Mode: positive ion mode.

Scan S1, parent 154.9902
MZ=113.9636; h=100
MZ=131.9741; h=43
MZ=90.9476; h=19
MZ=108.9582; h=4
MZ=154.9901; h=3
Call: Reads as inorganic or metal-containing ion. Observed at 0.5 min.

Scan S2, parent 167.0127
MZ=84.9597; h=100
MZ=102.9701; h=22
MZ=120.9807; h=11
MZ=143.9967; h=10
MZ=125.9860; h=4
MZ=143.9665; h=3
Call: Reads as inorganic or metal-containing ion. Observed at 0.5 min.

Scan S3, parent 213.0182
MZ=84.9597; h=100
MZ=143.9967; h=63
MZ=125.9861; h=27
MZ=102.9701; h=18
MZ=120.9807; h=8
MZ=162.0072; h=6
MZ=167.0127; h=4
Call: Probably not a sample metabolite as such: calcium adduct ion, CaC6H9N2O4+. Observed at 0.5 min.

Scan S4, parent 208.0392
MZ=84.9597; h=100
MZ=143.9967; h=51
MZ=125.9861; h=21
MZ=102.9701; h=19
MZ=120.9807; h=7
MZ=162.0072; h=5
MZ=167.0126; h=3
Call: Probably not a sample metabolite as such: calcium adduct ion, CaC7H10N3O2+. Observed at 0.5 min.

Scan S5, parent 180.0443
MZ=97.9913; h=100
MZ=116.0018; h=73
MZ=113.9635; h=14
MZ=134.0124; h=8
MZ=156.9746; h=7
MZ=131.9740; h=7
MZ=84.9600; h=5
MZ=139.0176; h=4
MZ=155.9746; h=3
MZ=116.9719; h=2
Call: Probably not a sample metabolite as such: calcium adduct ion, CaC6H10N3O+. Observed at 0.5 min.

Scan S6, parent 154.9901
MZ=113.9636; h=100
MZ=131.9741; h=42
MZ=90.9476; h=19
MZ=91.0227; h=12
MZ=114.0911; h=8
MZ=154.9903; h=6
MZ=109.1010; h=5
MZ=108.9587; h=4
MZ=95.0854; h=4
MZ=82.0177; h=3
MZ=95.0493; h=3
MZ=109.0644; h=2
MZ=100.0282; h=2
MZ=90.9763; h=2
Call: Probably not a sample metabolite as such: iron adduct ion, FeC4H7N2O+. Observed at 0.6 min.

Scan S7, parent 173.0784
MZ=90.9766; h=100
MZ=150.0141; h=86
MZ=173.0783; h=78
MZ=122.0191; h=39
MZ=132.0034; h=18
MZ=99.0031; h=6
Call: Tentative composition C6H14NaO4+. The call may need more than this one scan. Some main peaks are unassigned, so the spectrum may be mixed. Observed at 0.6 min.

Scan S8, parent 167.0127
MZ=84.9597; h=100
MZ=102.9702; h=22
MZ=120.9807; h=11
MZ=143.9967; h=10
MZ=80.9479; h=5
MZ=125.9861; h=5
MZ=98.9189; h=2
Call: Reads as inorganic or metal-containing ion. Observed at 0.6 min.

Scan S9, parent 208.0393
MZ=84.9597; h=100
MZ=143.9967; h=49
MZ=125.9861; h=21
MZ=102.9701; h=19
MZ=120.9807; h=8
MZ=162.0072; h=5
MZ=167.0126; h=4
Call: Probably not a sample metabolite as such: calcium adduct ion, CaC7H10N3O2+. Observed at 0.6 min.

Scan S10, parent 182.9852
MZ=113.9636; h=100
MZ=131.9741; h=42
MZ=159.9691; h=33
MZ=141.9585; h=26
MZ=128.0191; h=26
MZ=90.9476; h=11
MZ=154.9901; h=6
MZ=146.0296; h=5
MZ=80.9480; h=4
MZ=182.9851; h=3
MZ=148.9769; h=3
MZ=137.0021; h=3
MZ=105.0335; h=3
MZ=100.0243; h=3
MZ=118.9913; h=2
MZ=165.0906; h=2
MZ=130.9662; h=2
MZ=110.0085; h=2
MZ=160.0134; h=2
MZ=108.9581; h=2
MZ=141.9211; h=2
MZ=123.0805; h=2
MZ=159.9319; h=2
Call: Reads as inorganic or metal-containing ion. A better scan would help confirm this. Observed at 0.7 min.

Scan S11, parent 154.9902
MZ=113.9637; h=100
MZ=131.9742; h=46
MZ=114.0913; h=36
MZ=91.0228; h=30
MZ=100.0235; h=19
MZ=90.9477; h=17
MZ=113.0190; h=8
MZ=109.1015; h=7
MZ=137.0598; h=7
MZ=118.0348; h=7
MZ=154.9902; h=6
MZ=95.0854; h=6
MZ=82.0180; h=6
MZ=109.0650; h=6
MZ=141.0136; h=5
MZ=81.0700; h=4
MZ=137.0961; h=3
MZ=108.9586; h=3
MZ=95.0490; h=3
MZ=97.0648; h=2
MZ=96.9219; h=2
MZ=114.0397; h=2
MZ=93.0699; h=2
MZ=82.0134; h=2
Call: Probably not a sample metabolite as such: iron adduct ion, FeC4H7N2O+. A better scan would help confirm this. Observed at 0.7 min.

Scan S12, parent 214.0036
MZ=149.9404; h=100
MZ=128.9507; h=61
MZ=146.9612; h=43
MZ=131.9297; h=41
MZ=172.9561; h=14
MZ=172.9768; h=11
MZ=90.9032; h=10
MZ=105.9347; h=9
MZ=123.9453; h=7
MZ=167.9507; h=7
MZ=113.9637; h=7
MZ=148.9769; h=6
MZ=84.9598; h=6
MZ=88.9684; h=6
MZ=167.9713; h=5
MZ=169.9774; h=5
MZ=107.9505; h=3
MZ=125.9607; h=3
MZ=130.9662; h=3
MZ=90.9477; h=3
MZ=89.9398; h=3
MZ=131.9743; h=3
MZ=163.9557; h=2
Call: Reads as inorganic or metal-containing ion. Observed at 0.7 min.

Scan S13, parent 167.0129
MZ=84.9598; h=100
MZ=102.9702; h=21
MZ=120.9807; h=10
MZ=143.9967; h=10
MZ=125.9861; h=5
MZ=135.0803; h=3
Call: Reads as inorganic or metal-containing ion. Observed at 0.7 min.

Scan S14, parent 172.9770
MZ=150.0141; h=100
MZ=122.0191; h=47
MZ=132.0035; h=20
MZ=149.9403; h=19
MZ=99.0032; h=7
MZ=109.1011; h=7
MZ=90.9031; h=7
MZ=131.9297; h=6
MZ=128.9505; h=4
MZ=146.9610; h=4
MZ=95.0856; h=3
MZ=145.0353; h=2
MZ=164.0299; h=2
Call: Reads as inorganic or metal-containing ion. Observed at 0.7 min.

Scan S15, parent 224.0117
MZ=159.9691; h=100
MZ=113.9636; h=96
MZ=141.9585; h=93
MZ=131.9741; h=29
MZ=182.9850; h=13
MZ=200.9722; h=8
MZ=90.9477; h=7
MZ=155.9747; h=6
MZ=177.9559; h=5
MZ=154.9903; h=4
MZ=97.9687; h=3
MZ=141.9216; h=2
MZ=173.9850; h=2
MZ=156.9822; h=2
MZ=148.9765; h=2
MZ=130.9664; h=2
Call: Reads as inorganic or metal-containing ion. Observed at 0.7 min.

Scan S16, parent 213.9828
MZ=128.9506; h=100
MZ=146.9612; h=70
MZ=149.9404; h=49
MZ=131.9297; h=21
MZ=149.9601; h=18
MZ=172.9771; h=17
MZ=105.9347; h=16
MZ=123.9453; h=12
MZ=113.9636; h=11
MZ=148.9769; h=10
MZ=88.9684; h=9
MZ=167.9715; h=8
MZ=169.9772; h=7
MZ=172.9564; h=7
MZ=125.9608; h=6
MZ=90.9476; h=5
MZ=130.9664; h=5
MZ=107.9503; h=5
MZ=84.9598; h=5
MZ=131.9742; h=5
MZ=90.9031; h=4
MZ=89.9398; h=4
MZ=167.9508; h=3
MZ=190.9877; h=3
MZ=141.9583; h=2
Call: Reads as inorganic or metal-containing ion. Observed at 0.8 min.

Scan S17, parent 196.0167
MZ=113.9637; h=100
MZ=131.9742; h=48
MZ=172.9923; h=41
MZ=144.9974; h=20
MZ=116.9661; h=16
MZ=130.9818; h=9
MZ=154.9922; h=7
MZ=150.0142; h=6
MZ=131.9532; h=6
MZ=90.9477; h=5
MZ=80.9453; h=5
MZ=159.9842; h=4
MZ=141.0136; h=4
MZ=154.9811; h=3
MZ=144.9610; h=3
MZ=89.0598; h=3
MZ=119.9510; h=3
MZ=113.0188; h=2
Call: Reads as metal adduct ion. Observed at 0.8 min.

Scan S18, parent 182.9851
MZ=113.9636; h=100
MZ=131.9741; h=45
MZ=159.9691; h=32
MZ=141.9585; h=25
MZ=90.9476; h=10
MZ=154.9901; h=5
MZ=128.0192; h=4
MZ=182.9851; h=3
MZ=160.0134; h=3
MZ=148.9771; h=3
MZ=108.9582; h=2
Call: Reads as inorganic or metal-containing ion. Observed at 0.8 min.

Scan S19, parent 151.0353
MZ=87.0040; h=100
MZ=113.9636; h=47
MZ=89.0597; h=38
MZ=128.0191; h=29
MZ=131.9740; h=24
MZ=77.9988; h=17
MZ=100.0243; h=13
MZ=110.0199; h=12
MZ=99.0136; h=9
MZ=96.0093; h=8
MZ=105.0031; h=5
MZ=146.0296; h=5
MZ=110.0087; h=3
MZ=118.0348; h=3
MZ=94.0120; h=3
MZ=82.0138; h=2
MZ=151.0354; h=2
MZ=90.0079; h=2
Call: Probably not a sample metabolite as such: magnesium adduct ion, MgC5H7N2O2+. A better scan would help confirm this. Observed at 0.8 min.

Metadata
Instrument: Q Exactive
Study design: Ocean dissolved organic matter (DOM) from a coastal pier was extracted on PPL sorbent at different sample pH values to optimize extraction. Duplicate extractions at pH 3 to 6 are compared, with blanks included.
Sample: run type: blank
Title: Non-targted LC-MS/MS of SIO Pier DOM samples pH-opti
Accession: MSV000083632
